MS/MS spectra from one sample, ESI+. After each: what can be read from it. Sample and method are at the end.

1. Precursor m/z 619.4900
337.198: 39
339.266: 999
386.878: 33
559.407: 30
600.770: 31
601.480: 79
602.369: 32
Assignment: Ranked ion formulas (unconfirmed): C33H67N2O8+ 0.47; C36H68NaO6+ 0.11. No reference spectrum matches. Eluted at 10.0 min.

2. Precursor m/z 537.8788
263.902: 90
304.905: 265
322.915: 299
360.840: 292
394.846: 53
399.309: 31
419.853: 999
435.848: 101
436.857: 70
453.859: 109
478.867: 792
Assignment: Likely inorganic or metal-containing ion. Eluted at 9.9 min.

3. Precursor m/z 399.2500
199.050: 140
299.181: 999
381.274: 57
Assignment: The ion is C18H40O7P+. A better scan would help confirm this. Much of the strong signal is not assigned to this ion. Eluted at 9.9 min.

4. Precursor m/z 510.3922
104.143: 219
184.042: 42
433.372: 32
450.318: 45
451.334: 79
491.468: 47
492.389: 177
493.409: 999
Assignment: Tentative composition C26H57NO6P+. A better scan would help confirm this. Eluted at 10.1 min.

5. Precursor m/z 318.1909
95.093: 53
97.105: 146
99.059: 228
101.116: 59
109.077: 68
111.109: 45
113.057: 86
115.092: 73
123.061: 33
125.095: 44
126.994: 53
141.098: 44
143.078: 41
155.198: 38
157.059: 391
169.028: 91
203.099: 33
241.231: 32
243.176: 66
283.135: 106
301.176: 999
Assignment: The ion is C15H28NO6+. A better scan would help confirm this. Much of the strong signal is not assigned to this ion. Eluted at 10.1 min.

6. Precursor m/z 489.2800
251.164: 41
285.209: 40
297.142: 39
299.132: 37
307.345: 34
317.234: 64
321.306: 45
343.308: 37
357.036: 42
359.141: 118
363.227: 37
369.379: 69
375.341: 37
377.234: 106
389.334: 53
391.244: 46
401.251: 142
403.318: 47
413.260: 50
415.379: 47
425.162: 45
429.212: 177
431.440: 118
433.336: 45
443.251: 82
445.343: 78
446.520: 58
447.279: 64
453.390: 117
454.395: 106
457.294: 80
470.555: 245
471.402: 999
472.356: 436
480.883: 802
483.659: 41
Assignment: Tentative composition C26H42NaO7+. A better scan would help confirm this. Eluted at 10.5 min.

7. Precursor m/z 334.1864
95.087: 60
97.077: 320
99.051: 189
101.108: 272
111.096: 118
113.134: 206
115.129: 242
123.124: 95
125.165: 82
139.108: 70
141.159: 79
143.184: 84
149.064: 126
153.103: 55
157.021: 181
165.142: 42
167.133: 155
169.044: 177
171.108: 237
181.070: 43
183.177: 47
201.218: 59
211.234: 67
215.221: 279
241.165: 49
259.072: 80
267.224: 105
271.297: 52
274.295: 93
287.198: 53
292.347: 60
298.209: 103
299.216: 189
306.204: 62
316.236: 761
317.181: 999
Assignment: Tentative composition C15H28NO7+. A better scan would help confirm this. Eluted at 10.3 min.

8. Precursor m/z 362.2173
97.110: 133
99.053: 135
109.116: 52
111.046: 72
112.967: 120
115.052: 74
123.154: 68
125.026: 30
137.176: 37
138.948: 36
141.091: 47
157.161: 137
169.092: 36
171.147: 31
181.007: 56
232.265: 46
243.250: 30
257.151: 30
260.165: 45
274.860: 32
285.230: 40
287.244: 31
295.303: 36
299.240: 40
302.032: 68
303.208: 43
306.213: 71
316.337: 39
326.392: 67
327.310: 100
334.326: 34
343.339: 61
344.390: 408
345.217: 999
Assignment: The ion is C17H32NO7+. A better scan would help confirm this. Eluted at 10.5 min.

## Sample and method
Mass spectrometer: LTQ Velos ETD
Run type: pooled QC
Method: LC-MS/MS lipidomics positive mode
Study: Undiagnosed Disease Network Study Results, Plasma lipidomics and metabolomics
